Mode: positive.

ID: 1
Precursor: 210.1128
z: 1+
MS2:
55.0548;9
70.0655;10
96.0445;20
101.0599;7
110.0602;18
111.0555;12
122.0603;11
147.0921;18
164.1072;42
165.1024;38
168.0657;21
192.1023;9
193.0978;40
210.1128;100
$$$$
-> Losses from the precursor: H2O to 192.1023, C3H6 to 168.0657, CH2O2 to 164.1072. Ion C11H16NO3+, likely [M+H]+ of C11H15NO3; structure open. RT = 111 s

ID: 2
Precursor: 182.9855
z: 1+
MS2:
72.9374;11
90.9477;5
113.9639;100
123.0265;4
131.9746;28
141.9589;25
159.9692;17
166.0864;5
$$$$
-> Reads as inorganic or metal-containing ion. RT = 118 s

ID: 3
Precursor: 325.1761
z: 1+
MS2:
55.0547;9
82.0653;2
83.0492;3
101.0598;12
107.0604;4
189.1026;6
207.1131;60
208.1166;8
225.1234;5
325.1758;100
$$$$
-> Ion formula probably C16H25N2O5+. A better scan would help confirm this. RT = 119 s

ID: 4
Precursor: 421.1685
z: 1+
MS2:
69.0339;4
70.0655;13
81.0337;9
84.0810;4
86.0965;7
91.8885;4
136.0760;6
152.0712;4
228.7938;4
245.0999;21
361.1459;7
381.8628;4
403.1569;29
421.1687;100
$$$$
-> Tentatively CC(N)C(=O)NC1CCN(c2c(F)cc3c(=O)c(C(=O)O)cn(C4CC4)c3c2F)C1 (C20H22F2N4O4, [M+H]+). Class: Quinolines and derivatives. RT = 120 s.
Candidates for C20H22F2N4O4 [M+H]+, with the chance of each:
  CC(N)C(=O)NC1CCN(c2c(F)cc3c(=O)c(C(=O)O)cn(C4CC4)c3c2F)C1 (0.60)
  other (0.40)

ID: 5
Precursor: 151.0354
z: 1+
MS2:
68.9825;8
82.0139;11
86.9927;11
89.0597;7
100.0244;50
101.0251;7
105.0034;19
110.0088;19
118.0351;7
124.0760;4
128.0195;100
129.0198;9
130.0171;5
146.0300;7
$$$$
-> Probably not a sample metabolite as such: magnesium adduct ion, MgC5H7N2O2+. RT = 121 s

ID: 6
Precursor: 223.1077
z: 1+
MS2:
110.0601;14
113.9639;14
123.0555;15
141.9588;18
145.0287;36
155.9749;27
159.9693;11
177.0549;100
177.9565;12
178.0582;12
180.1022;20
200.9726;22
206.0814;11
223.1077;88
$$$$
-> Losses from the precursor: NH3 to 206.0814, HNCO to 180.1022. Assigned ions: 180.1022 C10H14NO2+, 177.0549 C10H9O3+, 145.0287 C9H5O2+. Ion formula probably C11H15N2O3+. RT = 123 s.
Candidates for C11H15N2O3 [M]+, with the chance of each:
  5-(3-carbamoylpyridin-1-ium-1-yl)pentanoic acid, NC(=O)c1ccc[n+](CCCCC(=O)O)c1 (0.30)
  other (0.70)

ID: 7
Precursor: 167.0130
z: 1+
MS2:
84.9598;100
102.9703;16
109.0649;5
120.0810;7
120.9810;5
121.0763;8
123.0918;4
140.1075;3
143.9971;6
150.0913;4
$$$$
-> Reads as inorganic or metal-containing ion. RT = 125 s

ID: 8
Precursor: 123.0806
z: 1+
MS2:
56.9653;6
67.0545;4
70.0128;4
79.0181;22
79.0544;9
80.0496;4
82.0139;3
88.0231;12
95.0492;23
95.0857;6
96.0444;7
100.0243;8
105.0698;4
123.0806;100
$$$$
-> Losses from the precursor: H2O to 105.0698, CO to 95.0857, C2H4 to 95.0492. Fragments: 95.0857 C7H11+, 95.0492 C6H7O+, 79.0544 C6H7+, 79.0181 C5H3O+. Ion C8H11O+, likely [M+H]+ of C8H10O; structure open. RT = 127 s.
Candidates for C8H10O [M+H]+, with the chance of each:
  1-Phenylethanol, CC(O)c1ccccc1 (0.12)
  2-Phenylethanol, OCCc1ccccc1 (0.05)
  2-Methylbenzyl alcohol, Cc1ccccc1CO (0.05)
  other (0.78)

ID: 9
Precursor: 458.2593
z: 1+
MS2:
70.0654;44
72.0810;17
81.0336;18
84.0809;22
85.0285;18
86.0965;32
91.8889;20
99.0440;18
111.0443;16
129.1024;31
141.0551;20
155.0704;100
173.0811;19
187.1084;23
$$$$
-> Candidate ion formulas, none certain: C19H40NO11+ (81% of fragment height). Under C19H40NO11+: fragments: 173.0811 C8H13O4+, 155.0704 C8H11O3+, 141.0551 C7H9O3+, 99.0440 C5H7O2+. RT = 128 s

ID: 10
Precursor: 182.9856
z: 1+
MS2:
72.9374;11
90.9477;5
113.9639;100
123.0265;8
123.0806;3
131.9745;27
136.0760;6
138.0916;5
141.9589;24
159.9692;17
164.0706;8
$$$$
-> Reads as inorganic or metal-containing ion. RT = 129 s

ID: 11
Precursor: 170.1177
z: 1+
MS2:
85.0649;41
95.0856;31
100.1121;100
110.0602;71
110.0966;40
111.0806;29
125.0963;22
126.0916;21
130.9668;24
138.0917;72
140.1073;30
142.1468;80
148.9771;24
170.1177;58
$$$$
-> Losses from the precursor: CH2O to 140.1073, CH4O to 138.0917, C2H4O2 to 110.0966, C2H5NO2 to 95.0856. Main product ions: 138.0917 C8H12NO+, 110.0602 C6H8NO+, 100.1121 C6H14N+. Ion C9H16NO2+, likely [M+H]+ of C9H15NO2; structure open. RT = 132 s

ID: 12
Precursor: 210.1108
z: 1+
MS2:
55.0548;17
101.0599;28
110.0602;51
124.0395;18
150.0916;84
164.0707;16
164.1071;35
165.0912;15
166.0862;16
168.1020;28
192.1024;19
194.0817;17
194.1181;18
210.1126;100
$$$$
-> Small ions: 164.1071 C10H14NO+, 150.0916 C9H12NO+, 124.0395 C6H6NO2+, 110.0602 C6H8NO+, 101.0599 C5H9O2+, 55.0548 C4H7+. RT = 136 s

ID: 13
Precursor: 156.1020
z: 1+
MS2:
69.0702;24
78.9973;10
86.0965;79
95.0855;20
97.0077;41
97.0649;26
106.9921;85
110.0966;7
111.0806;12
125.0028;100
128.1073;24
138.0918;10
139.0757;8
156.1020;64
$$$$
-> Losses from the precursor: CO to 128.1073, CH3NO to 111.0806. Ion C8H14NO2+, likely [M+H]+ of C8H13NO2; structure open. RT = 137 s

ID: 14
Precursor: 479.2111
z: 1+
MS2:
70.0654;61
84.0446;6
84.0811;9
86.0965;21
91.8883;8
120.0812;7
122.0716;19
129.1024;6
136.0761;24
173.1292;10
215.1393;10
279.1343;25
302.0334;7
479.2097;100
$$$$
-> Ion formula probably C20H32N4NaO8+. Another ion of the same compound would help confirm this. RT = 137 s

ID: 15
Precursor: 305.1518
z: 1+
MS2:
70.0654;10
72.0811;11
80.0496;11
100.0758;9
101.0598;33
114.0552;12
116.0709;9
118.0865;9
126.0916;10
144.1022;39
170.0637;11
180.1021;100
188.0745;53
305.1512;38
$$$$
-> Ion C13H25N2O4S+, likely [M+H]+ of C13H24N2O4S; structure open. RT = 139 s

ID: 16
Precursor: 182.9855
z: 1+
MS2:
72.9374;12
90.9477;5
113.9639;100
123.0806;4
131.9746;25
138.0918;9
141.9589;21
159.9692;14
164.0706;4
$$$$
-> Reads as inorganic or metal-containing ion. RT = 141 s

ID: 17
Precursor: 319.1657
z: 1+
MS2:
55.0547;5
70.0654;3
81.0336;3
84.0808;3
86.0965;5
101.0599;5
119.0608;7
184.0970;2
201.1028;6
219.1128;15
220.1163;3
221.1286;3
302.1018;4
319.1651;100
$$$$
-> Ion formula probably C17H23N2O4+. A better scan would help confirm this. RT = 142 s

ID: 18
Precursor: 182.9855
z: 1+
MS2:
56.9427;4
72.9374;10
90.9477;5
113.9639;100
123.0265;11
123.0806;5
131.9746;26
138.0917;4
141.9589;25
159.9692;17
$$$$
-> Reads as inorganic or metal-containing ion. RT = 153 s

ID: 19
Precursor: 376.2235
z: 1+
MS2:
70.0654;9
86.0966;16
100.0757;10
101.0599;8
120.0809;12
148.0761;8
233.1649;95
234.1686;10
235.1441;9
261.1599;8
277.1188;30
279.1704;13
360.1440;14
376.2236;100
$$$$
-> Ion C20H30N3O4+, likely [M+H]+ of C20H29N3O4; structure open. RT = 158 s.
Candidates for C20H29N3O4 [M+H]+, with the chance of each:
  Phe-Ile-Pro, CCC(C)C(NC(=O)C(N)Cc1ccccc1)C(=O)N1CCCC1C(=O)O (0.05)
  Leu-Phe-Pro, CC(C)CC(N)C(=O)NC(Cc1ccccc1)C(=O)N1CCCC1C(=O)O (0.04)
  Phe-Leu-Pro, CC(C)CC(NC(=O)C(N)Cc1ccccc1)C(=O)N1CCCC1C(=O)O (0.04)
  Ile-Phe-Pro, CCC(C)C(N)C(=O)NC(Cc1ccccc1)C(=O)N1CCCC1C(=O)O (0.04)
  other (0.83)

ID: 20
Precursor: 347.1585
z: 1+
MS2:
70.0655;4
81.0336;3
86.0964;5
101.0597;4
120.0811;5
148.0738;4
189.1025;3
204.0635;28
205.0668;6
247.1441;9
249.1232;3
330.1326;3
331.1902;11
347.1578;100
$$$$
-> Ion formula probably C16H24N2NaO5+. A better scan would help confirm this. RT = 161 s

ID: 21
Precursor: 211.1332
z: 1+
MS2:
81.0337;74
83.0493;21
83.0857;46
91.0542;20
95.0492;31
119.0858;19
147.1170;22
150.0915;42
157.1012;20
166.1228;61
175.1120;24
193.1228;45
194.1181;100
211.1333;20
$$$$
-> Losses from the precursor: H2O to 193.1228, 2 H2O to 175.1120, 3 H2O to 157.1012, CH2O2 + H2O to 147.1170. Ion C12H19O3+, likely [M+H]+ of C12H18O3; structure open. RT = 168 s.
Candidates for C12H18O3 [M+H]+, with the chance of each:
  2-furan-octanoic acid, O=C(O)CCCCCCCc1ccco1 (0.43)
  other (0.57)

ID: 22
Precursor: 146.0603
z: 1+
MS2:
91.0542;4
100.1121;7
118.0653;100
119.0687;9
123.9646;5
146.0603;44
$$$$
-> Losses from the precursor: CO to 118.0653. Ion formula C9H8NO+; adduct and structure open. A better scan would help confirm this. RT = 174 s

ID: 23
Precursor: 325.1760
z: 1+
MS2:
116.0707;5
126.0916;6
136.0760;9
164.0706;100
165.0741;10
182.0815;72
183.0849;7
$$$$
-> Ion formula probably C16H25N2O5+. Another ion of the same compound would help confirm this. RT = 177 s

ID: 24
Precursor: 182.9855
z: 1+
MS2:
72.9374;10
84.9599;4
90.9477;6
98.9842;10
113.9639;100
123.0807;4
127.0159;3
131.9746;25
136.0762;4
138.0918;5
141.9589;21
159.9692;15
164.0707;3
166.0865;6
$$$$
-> Reads as inorganic or metal-containing ion. RT = 181 s

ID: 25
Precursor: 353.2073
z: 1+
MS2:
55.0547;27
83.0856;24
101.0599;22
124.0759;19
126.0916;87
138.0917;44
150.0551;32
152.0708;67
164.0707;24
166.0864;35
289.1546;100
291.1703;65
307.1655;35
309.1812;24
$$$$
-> Losses from the precursor: C2H6O to 307.1655. Ion formula probably C18H29N2O5+. Another ion of the same compound would help confirm this. RT = 182 s

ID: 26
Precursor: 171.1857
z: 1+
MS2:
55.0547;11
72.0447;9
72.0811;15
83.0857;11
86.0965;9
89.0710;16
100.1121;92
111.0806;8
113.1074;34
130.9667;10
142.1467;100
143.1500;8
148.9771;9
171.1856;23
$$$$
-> Ion C10H23N2+, likely [M+H]+ of C10H22N2; structure open. RT = 188 s.
Candidates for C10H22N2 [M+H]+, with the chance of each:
  N,N,N',N'-tetraethylethene-1,2-diamine, CCN(C=CN(CC)CC)CC (0.15)
  other (0.85)

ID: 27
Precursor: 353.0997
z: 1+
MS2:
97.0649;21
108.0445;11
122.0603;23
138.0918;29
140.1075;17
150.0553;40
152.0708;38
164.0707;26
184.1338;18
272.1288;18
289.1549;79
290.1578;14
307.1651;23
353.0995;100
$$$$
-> Ion formula probably C18H18NaO6+. Another ion of the same compound would help confirm this. Some main peaks are unassigned, so the spectrum may be mixed. RT = 190 s

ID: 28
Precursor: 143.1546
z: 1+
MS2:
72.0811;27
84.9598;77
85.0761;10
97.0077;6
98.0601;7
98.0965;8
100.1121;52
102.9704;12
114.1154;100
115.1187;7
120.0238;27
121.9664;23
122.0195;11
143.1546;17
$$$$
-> Ion C8H19N2+, likely [M+H]+ of C8H18N2; structure open. RT = 191 s

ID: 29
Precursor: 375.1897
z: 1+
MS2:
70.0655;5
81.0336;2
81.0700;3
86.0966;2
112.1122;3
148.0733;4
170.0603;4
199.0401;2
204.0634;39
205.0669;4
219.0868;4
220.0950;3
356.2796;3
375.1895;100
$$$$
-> Ion formula probably C18H28N2NaO5+. Another ion of the same compound would help confirm this. RT = 197 s
